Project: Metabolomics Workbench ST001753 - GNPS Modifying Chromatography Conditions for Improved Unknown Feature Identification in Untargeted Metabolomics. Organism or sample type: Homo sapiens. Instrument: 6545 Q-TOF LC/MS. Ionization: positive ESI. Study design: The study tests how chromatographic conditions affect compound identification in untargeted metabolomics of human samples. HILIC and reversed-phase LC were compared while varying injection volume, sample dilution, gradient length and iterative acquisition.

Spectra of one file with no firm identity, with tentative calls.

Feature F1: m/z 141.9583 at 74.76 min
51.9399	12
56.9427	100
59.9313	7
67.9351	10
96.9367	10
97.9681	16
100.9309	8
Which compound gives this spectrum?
Reads as inorganic or metal-containing ion. Confidence 0.80.

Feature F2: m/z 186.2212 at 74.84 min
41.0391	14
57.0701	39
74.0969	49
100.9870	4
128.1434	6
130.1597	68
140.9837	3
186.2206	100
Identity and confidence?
Ion formula probably C12H28N+. This spectrum alone may not be enough to confirm it. Confidence 0.84.
Assigned peaks: 186.2206 = C12H28N+ precursor | 130.1597 = C8H20N+ | 128.1434 = C8H18N+ | 74.0969 = C4H12N+ | 57.0701 = C4H9+ | 41.0391 = C3H5+

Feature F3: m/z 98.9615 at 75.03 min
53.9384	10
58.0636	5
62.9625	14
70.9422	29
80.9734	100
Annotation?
Reads as inorganic or metal-containing ion. Confidence 0.80.

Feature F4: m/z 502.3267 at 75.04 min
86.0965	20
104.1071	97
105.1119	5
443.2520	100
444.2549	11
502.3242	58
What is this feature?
Ion C24H50NNaO6P+, likely [M+Na]+ of C24H50NO6P; structure open. Confidence 1.00.
Assigned peaks: 502.3242 = C24H50NNaO6P+ precursor | 443.2520 = C21H41NaO6P+ | 104.1071 = C5H14NO+ | 86.0965 = C5H12N+

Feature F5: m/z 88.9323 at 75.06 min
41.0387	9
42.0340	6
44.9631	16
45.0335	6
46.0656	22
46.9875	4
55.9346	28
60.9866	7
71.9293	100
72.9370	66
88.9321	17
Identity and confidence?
Reads as inorganic or metal-containing ion. Confidence 0.80.

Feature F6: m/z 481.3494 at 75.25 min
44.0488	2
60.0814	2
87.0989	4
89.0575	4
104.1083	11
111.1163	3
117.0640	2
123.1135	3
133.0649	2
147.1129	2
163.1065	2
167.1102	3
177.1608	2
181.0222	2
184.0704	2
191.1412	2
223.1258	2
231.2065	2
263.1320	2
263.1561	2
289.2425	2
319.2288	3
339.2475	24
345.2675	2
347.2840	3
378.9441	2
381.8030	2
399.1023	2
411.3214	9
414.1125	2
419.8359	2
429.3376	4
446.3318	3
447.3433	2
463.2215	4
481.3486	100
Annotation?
Ion formula probably C26H50NaO6+. This spectrum alone may not be enough to confirm it.

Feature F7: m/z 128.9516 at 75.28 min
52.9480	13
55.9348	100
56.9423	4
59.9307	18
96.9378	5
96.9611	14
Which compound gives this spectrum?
Reads as inorganic or metal-containing ion. Confidence 0.80.

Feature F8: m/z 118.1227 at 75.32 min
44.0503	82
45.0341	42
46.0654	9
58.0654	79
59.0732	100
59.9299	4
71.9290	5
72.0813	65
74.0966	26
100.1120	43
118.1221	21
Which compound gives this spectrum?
Likely N,N-Diethylethanolamine, CCN(CC)CCO (C6H15NO, [M+H]+). Confidence 0.80.
Assigned peaks: 118.1221 = C6H16NO+ precursor | 100.1120 = C6H14N+ | 74.0966 = C4H12N+ | 72.0813 = C4H10N+ | 58.0654 = C3H8N+ | 46.0654 = C2H8N+ | 45.0341 = C2H5O+ | 44.0503 = C2H6N+
Structure candidates for C6H15NO [M+H]+, most likely first: N,N-Diethylethanolamine, CCN(CC)CCO: 80% | none of these: 20%
